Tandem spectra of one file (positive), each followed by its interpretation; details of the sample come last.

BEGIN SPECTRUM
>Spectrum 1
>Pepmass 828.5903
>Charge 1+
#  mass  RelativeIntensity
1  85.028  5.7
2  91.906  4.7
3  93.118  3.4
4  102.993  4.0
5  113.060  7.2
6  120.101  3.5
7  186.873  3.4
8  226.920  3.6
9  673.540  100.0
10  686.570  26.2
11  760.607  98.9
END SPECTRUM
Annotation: Small ions: 113.060 C6H9O2+, 85.028 C4H5O2+. It comes off at 11.6 min.

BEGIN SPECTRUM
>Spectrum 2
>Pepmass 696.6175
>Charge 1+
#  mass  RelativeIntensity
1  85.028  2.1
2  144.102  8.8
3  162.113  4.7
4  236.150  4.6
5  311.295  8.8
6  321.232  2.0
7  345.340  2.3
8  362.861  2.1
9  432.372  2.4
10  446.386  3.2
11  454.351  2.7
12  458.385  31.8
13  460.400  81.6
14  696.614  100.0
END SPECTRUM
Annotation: Small ions: 162.113 C7H16NO3+. Tentative formulas, best first: C42H82NO6+ 0.44. It comes off at 11.4 min.

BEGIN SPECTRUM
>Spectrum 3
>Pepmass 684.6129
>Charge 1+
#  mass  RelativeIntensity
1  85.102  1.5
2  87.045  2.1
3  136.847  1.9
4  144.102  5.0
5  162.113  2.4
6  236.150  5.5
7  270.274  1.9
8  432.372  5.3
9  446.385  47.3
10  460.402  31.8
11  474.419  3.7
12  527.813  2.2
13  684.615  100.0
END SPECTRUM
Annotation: Ion formula probably C41H82NO6+. (p = 0.50). It comes off at 11.5 min.
Fragment ions: 684.615: C41H82NO6+ (precursor); 460.402: C26H54NO5+; 446.385: C25H52NO5+; 236.150: C10H22NO5+; 162.113: C7H16NO3+; 144.102: C7H14NO2+; 87.045: C4H7O2+

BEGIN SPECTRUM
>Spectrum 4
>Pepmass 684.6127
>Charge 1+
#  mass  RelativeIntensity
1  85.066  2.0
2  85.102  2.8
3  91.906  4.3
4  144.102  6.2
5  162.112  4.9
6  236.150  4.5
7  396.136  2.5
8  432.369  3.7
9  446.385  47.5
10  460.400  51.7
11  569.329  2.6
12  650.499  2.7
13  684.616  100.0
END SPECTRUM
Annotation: Ion formula probably C41H82NO6+. (p = 0.50). It comes off at 11.5 min.
Fragment ions: 684.616: C41H82NO6+ (precursor); 460.400: C26H54NO5+; 446.385: C25H52NO5+; 432.369: C24H50NO5+; 236.150: C10H22NO5+; 162.112: C7H16NO3+; 144.102: C7H14NO2+; 85.102: C6H13+

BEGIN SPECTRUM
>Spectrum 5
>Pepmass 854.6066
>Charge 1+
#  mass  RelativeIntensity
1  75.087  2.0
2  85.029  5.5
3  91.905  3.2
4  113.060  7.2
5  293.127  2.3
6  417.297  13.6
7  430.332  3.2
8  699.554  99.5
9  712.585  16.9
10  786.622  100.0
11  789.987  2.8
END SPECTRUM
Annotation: Small ions: 113.060 C6H9O2+, 85.029 C4H5O2+. It comes off at 11.7 min.

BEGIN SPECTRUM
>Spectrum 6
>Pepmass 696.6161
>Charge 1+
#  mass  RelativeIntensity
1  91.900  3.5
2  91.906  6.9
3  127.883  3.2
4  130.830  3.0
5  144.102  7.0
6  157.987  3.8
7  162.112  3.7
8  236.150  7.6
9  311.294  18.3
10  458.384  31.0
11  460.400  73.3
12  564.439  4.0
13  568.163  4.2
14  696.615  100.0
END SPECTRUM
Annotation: Tentative formulas, best first: C42H82NO6+ 0.70. Assuming C42H82NO6+: peaks explained: 460.400 C26H54NO5+, 458.384 C26H52NO5+, 311.294 C20H39O2+, 236.150 C10H22NO5+, 162.112 C7H16NO3+. It comes off at 11.6 min.

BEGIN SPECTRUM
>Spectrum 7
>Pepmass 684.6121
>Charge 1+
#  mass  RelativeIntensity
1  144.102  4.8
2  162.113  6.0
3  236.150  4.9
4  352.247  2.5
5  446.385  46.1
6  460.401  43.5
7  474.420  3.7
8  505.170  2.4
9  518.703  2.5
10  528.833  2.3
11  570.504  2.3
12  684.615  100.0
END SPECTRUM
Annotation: Ion formula probably C41H82NO6+. (p = 0.50). It comes off at 11.6 min.
Fragment ions: 684.615: C41H82NO6+ (precursor); 460.401: C26H54NO5+; 446.385: C25H52NO5+; 236.150: C10H22NO5+; 162.113: C7H16NO3+; 144.102: C7H14NO2+

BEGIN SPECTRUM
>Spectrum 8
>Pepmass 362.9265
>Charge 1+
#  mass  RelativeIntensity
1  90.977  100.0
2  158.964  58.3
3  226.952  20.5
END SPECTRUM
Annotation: Reads as inorganic or metal-containing ion. (p = 0.80). It comes off at 11.8 min.

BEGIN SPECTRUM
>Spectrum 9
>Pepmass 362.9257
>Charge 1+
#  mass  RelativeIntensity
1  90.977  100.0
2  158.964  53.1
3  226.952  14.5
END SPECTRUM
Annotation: Probably not a sample metabolite as such: salt cluster ion, C5H5O10Na6+. (p = 0.94). It comes off at 11.6 min.

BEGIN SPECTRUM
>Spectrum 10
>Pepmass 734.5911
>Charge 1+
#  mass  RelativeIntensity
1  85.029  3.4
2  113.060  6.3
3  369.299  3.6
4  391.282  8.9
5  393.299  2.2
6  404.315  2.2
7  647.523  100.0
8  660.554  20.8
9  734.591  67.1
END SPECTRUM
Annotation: Small ions: 113.060 C6H9O2+. Tentative formulas, best first: C42H81NNaO7+ 0.30. It comes off at 11.6 min.

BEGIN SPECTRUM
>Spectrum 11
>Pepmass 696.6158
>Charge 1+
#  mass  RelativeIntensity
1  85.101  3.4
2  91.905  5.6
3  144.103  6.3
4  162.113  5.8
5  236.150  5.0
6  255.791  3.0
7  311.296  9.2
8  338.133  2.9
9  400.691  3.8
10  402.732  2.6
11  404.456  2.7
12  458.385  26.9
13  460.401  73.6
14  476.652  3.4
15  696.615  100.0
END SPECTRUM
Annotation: Tentative formulas, best first: C42H82NO6+ 0.85. Assuming C42H82NO6+: main product ions: 460.401 C26H54NO5+, 458.385 C26H52NO5+, 311.296 C20H39O2+, 236.150 C10H22NO5+, 162.113 C7H16NO3+, 85.101 C6H13+. It comes off at 11.5 min.

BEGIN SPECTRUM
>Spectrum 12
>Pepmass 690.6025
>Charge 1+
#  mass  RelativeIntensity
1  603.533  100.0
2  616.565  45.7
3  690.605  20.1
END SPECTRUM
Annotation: Reads as inorganic or metal-containing ion. (p = 0.65). It comes off at 11.5 min.

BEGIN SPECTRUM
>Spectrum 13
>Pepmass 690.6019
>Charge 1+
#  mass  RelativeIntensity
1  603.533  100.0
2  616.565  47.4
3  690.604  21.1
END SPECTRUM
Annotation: Tentative formulas, best first: C43H80NO5+ 0.40. It comes off at 11.7 min.

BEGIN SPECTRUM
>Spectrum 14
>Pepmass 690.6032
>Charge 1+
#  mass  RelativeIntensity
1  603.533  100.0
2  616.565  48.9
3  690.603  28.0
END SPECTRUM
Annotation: Tentative formulas, best first: C43H80NO5+ 0.79. Assuming C43H80NO5+: fragments: 616.565 C40H74NO3+, 603.533 C39H71O4+. It comes off at 11.4 min.

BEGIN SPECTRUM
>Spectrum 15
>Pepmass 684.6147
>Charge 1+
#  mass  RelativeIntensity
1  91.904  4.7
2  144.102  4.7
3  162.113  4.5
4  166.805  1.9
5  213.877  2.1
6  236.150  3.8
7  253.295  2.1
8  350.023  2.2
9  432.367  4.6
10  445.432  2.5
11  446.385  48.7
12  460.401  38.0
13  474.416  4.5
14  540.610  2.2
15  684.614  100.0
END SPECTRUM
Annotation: Ion formula probably C41H82NO6+. (p = 0.50). It comes off at 11.6 min.
Fragment ions: 684.614: C41H82NO6+ (precursor); 474.416: C27H56NO5+; 460.401: C26H54NO5+; 446.385: C25H52NO5+; 236.150: C10H22NO5+; 162.113: C7H16NO3+; 144.102: C7H14NO2+

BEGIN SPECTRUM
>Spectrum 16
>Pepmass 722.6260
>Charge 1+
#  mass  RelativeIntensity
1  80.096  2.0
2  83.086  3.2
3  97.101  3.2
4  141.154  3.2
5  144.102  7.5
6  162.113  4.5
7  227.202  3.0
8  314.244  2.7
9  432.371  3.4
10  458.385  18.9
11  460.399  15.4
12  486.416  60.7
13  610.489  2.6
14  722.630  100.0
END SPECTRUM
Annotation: Ion formula probably C44H84NO6+. (p = 0.57). It comes off at 11.4 min.
Fragment ions: 722.630: C44H84NO6+ (precursor); 486.416: C28H56NO5+; 460.399: C26H54NO5+; 458.385: C26H52NO5+; 432.371: C24H50NO5+; 162.113: C7H16NO3+; 144.102: C7H14NO2+; 97.101: C7H13+; 83.086: C6H11+

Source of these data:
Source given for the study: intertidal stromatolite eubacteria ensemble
Acquired on: Q Exactive
Preparation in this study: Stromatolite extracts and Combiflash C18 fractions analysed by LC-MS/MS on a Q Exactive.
Setting: intertidal pool
Data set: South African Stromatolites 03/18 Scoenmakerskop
